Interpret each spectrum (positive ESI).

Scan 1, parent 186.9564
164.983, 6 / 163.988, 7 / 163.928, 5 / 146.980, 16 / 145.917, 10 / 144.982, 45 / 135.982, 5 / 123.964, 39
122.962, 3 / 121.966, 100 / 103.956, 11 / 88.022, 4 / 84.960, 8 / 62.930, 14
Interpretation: Likely inorganic or metal-containing ion. Retention time: 4.0 min.

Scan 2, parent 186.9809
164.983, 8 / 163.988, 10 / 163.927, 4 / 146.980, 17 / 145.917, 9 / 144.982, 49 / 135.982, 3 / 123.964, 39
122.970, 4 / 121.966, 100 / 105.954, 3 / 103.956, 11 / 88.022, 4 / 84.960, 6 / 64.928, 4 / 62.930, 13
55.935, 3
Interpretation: Likely inorganic or metal-containing ion. Retention time: 4.0 min.

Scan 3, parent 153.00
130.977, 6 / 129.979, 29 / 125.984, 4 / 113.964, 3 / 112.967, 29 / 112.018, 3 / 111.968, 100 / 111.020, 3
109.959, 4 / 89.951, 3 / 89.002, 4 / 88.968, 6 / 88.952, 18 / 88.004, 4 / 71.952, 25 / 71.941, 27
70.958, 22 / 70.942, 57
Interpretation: Likely inorganic or metal-containing ion. Retention time: 4.1 min.

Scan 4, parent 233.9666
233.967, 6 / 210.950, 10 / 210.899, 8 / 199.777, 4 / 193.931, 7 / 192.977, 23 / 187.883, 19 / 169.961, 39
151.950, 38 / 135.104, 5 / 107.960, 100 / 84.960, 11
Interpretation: Likely inorganic or metal-containing ion. Retention time: 4.2 min.

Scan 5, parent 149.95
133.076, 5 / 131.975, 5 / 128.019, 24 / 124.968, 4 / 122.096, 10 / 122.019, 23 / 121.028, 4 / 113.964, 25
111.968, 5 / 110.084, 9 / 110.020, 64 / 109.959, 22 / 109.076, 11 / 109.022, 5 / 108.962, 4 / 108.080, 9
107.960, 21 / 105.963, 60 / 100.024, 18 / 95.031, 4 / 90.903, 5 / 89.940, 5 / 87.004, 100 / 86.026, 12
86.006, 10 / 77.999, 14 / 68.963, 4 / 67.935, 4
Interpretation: No confident formula. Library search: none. Retention time: 4.6 min.

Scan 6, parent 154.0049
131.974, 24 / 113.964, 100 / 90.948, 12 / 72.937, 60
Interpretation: Likely inorganic or metal-containing ion. Retention time: 4.6 min.

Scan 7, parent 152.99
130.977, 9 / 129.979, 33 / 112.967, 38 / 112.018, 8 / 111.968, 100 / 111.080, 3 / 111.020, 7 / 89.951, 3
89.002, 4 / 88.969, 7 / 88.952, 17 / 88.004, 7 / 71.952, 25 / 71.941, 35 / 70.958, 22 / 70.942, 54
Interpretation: Likely inorganic or metal-containing ion. Retention time: 4.7 min.

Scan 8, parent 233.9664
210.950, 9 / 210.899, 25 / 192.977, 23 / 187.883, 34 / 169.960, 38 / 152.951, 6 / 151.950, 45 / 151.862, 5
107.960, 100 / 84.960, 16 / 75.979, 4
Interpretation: Likely inorganic or metal-containing ion. Retention time: 4.7 min.

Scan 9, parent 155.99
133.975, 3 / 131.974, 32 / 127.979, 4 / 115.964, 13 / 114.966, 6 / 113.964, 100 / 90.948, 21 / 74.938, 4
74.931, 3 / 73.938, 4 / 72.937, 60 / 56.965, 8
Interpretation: Likely inorganic or metal-containing ion. Retention time: 4.8 min.

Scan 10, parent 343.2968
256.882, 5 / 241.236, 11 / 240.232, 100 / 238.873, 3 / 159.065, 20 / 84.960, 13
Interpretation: No confident formula. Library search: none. Retention time: 4.9 min.

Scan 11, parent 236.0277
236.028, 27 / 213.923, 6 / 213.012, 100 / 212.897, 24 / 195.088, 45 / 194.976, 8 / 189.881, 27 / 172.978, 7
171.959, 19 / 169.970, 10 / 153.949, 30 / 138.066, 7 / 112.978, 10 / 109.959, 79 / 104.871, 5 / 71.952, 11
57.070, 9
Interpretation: Likely inorganic or metal-containing ion. Retention time: 5.0 min.

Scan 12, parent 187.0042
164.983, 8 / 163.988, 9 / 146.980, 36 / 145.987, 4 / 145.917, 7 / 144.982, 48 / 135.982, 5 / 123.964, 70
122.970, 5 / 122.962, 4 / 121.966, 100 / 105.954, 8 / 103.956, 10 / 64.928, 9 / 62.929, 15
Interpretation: Likely inorganic or metal-containing ion. Retention time: 5.2 min.

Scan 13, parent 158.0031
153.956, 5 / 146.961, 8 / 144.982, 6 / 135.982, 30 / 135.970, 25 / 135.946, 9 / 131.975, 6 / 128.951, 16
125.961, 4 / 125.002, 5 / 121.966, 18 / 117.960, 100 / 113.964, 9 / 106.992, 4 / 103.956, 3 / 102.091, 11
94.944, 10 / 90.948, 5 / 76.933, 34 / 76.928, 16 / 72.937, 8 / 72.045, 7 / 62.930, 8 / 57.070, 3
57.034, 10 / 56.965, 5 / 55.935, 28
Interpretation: Likely inorganic or metal-containing ion. Retention time: 5.2 min.

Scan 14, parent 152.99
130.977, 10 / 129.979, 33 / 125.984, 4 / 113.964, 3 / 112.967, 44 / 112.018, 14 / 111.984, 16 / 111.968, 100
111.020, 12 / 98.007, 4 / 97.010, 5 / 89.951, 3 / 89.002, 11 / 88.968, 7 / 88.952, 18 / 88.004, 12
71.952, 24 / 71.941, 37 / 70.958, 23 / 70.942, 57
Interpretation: Likely inorganic or metal-containing ion. Retention time: 5.3 min.

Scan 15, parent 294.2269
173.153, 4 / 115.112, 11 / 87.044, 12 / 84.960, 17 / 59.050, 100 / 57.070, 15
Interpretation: No confident formula. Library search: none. Retention time: 5.7 min.

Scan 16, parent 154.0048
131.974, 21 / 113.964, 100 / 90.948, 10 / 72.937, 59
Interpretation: Likely inorganic or metal-containing ion. Retention time: 5.8 min.

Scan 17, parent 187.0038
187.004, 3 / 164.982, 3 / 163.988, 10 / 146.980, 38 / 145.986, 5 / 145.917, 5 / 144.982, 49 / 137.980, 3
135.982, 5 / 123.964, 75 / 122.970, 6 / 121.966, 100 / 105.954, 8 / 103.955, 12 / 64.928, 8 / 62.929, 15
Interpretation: Likely inorganic or metal-containing ion. Retention time: 5.8 min.

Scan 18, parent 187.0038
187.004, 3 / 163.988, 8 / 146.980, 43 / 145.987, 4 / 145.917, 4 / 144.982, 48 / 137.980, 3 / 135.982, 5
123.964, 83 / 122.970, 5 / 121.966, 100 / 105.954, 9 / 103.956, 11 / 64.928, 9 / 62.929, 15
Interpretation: Likely inorganic or metal-containing ion. Retention time: 6.4 min.

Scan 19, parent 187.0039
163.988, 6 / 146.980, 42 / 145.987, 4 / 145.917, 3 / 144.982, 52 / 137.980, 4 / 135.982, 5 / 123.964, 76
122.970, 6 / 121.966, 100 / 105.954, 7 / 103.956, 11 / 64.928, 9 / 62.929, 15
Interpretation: Likely inorganic or metal-containing ion. Retention time: 7.0 min.

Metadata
Mass spectrometer: Q Exactive
Study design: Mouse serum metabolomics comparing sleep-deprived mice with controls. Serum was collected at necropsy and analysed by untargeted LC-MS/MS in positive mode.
Run details: method: C18 reverse phase, positive mode, Q Exactive; run type: blank
Dataset: ONR Primary - plasma
